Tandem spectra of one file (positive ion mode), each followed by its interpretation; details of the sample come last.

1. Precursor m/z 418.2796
60.0806: 653 "C3H10N+"
88.1120: 999 "C5H14N+"
184.8302: 589
256.2009: 504
Interpretation: Tentative composition C21H40NO7+. This ion alone may not settle the call. Estimated probability 0.66. The spectrum may be mixed. Eluted at 1601 s. Collision energy 30.

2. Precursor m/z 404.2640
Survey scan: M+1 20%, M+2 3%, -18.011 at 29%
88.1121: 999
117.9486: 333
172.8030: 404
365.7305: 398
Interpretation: Tentative composition C20H38NO7+. This ion alone may not settle the call. Some main peaks are unassigned, so the spectrum may be mixed. Eluted at 1602 s. Collision energy 30.

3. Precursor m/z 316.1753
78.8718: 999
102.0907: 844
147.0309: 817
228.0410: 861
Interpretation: Tentative composition C15H26NO6+. A better scan would help confirm this. Some main peaks are unassigned, so the spectrum may be mixed. The spectrum may be mixed. Eluted at 1602 s. Collision energy 30.

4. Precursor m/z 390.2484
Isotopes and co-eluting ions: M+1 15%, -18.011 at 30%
88.1122: 999 "C5H14N+"
149.0235: 706 "C8H5O3+"
233.8159: 461
305.6942: 500
Interpretation: Tentative composition C19H36NO7+. A better scan would help confirm this. Estimated probability 0.83. Eluted at 1602 s. Collision energy 30.

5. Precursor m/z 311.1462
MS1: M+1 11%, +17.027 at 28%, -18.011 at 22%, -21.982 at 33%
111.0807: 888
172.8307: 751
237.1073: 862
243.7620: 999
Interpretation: Tentative composition C14H24NaO6+. A better scan would help confirm this. Some main peaks are unassigned, so the spectrum may be mixed. Eluted at 1602 s. Collision energy 30.

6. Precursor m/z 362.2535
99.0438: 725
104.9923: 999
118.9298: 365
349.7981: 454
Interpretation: The ion is C18H36NO6+. A better scan would help confirm this. Some main peaks are unassigned, so the spectrum may be mixed. The spectrum may be mixed. Eluted at 1602 s. Collision energy 30.

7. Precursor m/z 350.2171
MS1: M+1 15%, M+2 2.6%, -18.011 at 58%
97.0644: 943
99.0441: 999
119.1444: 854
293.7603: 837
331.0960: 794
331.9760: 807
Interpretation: The ion is C16H32NO7+. A better scan would help confirm this. Some main peaks are unassigned, so the spectrum may be mixed. Eluted at 1603 s. Collision energy 30.

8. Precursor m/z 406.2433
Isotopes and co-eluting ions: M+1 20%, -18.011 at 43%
88.1118: 999
121.0166: 622
123.0804: 745 "C8H11O+"
399.9214: 638
Interpretation: Tentative composition C19H36NO8+. A better scan would help confirm this. Estimated probability 0.75. Eluted at 1603 s. Collision energy 30.

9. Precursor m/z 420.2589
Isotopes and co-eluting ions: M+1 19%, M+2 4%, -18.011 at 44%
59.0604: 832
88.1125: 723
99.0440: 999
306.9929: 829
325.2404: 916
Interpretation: Tentative composition C20H38NO8+. A better scan would help confirm this. Eluted at 1603 s. Collision energy 30.

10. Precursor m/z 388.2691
59.0604: 439
88.1119: 999 "C5H14N+"
98.9551: 243
240.7622: 285
Interpretation: Tentative composition C20H38NO6+. A better scan would help confirm this. Estimated probability 0.89. The spectrum may be mixed. Eluted at 1604 s. Collision energy 30.

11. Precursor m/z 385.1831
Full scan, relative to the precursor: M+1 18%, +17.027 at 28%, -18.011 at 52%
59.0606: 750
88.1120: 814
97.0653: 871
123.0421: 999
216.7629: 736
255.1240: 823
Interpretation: The ion is C17H30NaO8+. This ion alone may not settle the call. Eluted at 1604 s. Collision energy 30.

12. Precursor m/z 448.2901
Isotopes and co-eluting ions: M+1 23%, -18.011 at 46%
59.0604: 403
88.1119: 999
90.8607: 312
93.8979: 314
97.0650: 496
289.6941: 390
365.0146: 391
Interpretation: The ion is C22H42NO8+. A better scan would help confirm this. Some main peaks are unassigned, so the spectrum may be mixed. Eluted at 1602 s. Collision energy 30.

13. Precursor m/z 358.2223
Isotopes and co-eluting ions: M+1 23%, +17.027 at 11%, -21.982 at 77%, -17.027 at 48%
74.0962: 896 "C4H12N+"
88.1115: 963 "C5H14N+"
175.8006: 752
259.1733: 999
Interpretation: Tentative composition C18H32NO6+. A better scan would help confirm this. Estimated probability 0.75. Eluted at 1602 s. Collision energy 30.

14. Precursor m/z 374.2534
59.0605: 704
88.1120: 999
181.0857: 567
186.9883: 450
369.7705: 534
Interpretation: Tentative composition C19H36NO6+. A better scan would help confirm this. Some main peaks are unassigned, so the spectrum may be mixed. The spectrum may be mixed. Eluted at 1604 s. Collision energy 30.

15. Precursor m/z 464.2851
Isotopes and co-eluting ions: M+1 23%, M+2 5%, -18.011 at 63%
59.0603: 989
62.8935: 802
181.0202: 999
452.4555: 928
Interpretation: Tentative composition C22H42NO9+. A better scan would help confirm this. Some main peaks are unassigned, so the spectrum may be mixed. Eluted at 1602 s. Collision energy 30.

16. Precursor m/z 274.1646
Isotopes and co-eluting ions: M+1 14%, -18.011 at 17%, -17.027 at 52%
113.0593: 999 "C6H9O2+"
146.9136: 702
185.1456: 702
193.1215: 770 "C12H17O2+ loss of CH7NO3"
211.1327: 688 "C12H19O3+ loss of CH5NO2"
Interpretation: The ion is C13H24NO5+. A better scan would help confirm this. Estimated probability 0.95. Eluted at 1601 s. Collision energy 30.

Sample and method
MS platform: Thermo Orbitrap ID-X Tribrid
Sample: method: positive mode lipidomics, C18; run type: pooled QC; chromatography: Reversed phase; Thermo Accucore Vanquish C18+ UHPLC (100 x 2.1mm, 1.5um); material: Worms
Data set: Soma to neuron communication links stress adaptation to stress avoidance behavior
